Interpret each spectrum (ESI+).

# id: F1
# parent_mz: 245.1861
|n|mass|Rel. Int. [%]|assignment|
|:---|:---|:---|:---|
|1|86.096|100|C5H12N+|
|2|87.101|3||
|3|96.080|2||
|4|97.080|2||
|5|102.097|2||
|6|109.069|2||
|7|124.077|2||
|8|125.097|2||
|9|130.085|2||
|10|132.103|12||
|11|146.077|3||
|12|147.043|2||
|13|148.061|2||
|14|167.107|2||
|15|185.119|5||
|16|194.139|2||
|17|198.134|7||
|18|199.181|5||
|19|209.117|3||
|20|228.166|3||
|21|245.186|29|C12H25N2O3+ (precursor)|
//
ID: Likely formula C12H24N2O3 ([M+H]+, ion C12H25N2O3+). Likely class: Carboxylic acids and derivatives. A better scan would help confirm this. RT = 0.7 min.
Candidates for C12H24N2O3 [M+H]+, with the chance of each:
0.11 Leucylleucine, CC(C)CC(N)C(=O)NC(CC(C)C)C(=O)O
0.08 H-Leu-Ile-OH, CCC(C)C(NC(=O)C(N)CC(C)C)C(=O)O
0.04 H-Ile-Leu-OH, CCC(C)C(N)C(=O)NC(CC(C)C)C(=O)O
0.77 none of these

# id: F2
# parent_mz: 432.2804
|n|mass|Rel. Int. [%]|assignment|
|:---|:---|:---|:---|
|1|87.042|3||
|2|89.059|66|C4H9O2+ (*CCOCCO)|
|3|90.061|3||
|4|107.070|4||
|5|131.070|4||
|6|133.085|75|C6H13O3+ (*CCOCCOCCO)|
|7|134.087|3||
|8|146.061|2||
|9|177.111|45|C8H17O4+ (*CCOCCOCCOCCO)|
|10|178.119|3||
|11|188.070|8|C11H10NO2+|
|12|195.123|3||
|13|205.095|5||
|14|221.138|13|C10H21O5+ (*CCOCCOCCOCCOCCO)|
|15|239.148|4|C10H23O6+ (*OCCOCCOCCOCCOCCO)|
|16|265.165|3||
|17|283.178|5||
|18|327.204|6||
|19|371.222|6||
|20|415.253|100|C18H39O10+ loss of NH3|
|21|416.259|17||
|22|432.275|9|C18H42NO10+ (precursor)|
//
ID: Likely Nonaethylene glycol, OCCOCCOCCOCCOCCOCCOCCOCCOCCO (C18H38O10, [M+NH4]+). RT = 0.7 min.
Candidates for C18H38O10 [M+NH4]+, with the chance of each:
0.84 Nonaethylene glycol, OCCOCCOCCOCCOCCOCCOCCOCCOCCO
0.16 none of these

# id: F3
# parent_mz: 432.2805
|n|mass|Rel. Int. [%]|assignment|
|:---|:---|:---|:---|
|1|87.041|4||
|2|89.059|58|C4H9O2+ (*CCOCCO)|
|3|107.072|3||
|4|131.067|5||
|5|133.085|62||
|6|134.091|4||
|7|146.059|8||
|8|175.096|4||
|9|177.112|55|C8H17O4+ (*CCOCCOCCOCCO)|
|10|188.072|12||
|11|205.099|6||
|12|221.136|10||
|13|222.141|3||
|14|239.142|3||
|15|265.163|4||
|16|283.175|6|C12H27O7+ (*OCCOCCOCCOCCOCCOCCO)|
|17|327.204|5||
|18|371.223|9||
|19|413.224|3||
|20|415.254|100|C18H39O10+ loss of NH3|
|21|416.253|19||
|22|432.284|7|C18H42NO10+ (precursor)|
//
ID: Likely Nonaethylene glycol, OCCOCCOCCOCCOCCOCCOCCOCCOCCO (C18H38O10, [M+NH4]+). RT = 0.6 min.
Candidates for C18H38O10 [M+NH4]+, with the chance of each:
0.85 Nonaethylene glycol, OCCOCCOCCOCCOCCOCCOCCOCCOCCO
0.15 none of these

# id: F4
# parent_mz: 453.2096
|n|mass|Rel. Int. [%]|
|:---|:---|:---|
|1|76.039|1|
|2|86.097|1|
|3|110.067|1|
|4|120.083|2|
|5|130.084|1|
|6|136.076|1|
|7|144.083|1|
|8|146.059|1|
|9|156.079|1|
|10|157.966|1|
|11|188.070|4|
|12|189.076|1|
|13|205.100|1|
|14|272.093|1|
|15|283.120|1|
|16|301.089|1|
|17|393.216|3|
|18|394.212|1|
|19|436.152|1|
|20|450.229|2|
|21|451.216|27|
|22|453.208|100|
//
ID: Tentative composition C18H38KO10+. Another ion of the same compound would help confirm this. RT = 0.7 min

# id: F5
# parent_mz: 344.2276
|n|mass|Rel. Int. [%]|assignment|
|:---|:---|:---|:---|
|1|86.097|10||
|2|89.059|61|C4H9O2+|
|3|116.071|7||
|4|121.038|4||
|5|131.071|5|C6H11O3+|
|6|132.044|5||
|7|132.101|5||
|8|133.086|92|C6H13O3+|
|9|134.088|5||
|10|177.111|34|C8H17O4+|
|11|200.139|17||
|12|201.123|4||
|13|221.134|4||
|14|224.135|5||
|15|229.118|6||
|16|239.146|16||
|17|283.175|11|C12H27O7+ loss of C2H7NO|
|18|327.201|100|C14H31O8+ loss of NH3|
|19|328.204|16||
|20|342.120|6||
|21|342.186|7||
|22|342.231|5||
//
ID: [M+NH4]+ of C14H30O8; best candidate, uncertain: heptaethylene glycol, OCCOCCOCCOCCOCCOCCOCCO. RT = 0.6 min.
Candidates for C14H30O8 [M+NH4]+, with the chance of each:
0.67 heptaethylene glycol, OCCOCCOCCOCCOCCOCCOCCO
0.33 none of these

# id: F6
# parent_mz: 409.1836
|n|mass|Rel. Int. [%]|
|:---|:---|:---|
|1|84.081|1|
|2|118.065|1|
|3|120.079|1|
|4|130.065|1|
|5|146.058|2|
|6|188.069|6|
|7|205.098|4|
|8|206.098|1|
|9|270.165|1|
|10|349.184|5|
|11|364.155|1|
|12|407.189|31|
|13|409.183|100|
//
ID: Tentative composition C19H30NaO8+. The call may need more than this one scan. RT = 0.6 min

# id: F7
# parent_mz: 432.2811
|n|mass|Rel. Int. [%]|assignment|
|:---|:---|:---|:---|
|1|87.044|5|C4H7O2+|
|2|89.059|84|C4H9O2+ (*CCOCCO)|
|3|90.062|5||
|4|107.071|6|C4H11O3+ (*OCCOCCO)|
|5|131.071|4||
|6|133.085|93|C6H13O3+ (*CCOCCOCCO)|
|7|146.060|5||
|8|175.095|5|C8H15O4+|
|9|177.112|47|C8H17O4+ (*CCOCCOCCOCCO)|
|10|178.115|4||
|11|188.071|9|C11H10NO2+|
|12|205.097|5||
|13|221.137|15|C10H21O5+ (*CCOCCOCCOCCOCCO)|
|14|239.148|5|C10H23O6+ (*OCCOCCOCCOCCOCCO)|
|15|265.164|3||
|16|283.177|4||
|17|309.188|7||
|18|327.201|4||
|19|371.229|10||
|20|415.254|100|C18H39O10+ loss of NH3|
|21|416.254|19||
|22|432.280|11|C18H42NO10+ (precursor)|
//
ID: Likely Nonaethylene glycol, OCCOCCOCCOCCOCCOCCOCCOCCOCCO (C18H38O10, [M+NH4]+). RT = 0.7 min.
Candidates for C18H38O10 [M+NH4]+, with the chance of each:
0.85 Nonaethylene glycol, OCCOCCOCCOCCOCCOCCOCCOCCOCCO
0.15 none of these

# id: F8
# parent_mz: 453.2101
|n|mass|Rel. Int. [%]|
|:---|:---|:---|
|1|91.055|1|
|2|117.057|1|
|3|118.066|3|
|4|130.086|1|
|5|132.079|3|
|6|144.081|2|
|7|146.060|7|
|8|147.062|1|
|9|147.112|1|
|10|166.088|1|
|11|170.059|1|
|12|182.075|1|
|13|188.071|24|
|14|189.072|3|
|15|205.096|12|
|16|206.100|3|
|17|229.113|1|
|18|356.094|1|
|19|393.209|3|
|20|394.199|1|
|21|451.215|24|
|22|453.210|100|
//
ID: Tentative composition C18H38KO10+. Another ion of the same compound would help confirm this. RT = 0.7 min

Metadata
Source: Homo sapiens
MS platform: maXis
Sample metadata: treatment: diet with more than 30 types of plants; method: maXis QTOF LC-MS
Study: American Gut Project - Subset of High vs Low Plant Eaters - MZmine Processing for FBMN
Tags: Metabolomics, Feature Based Molecular Networking
Accession: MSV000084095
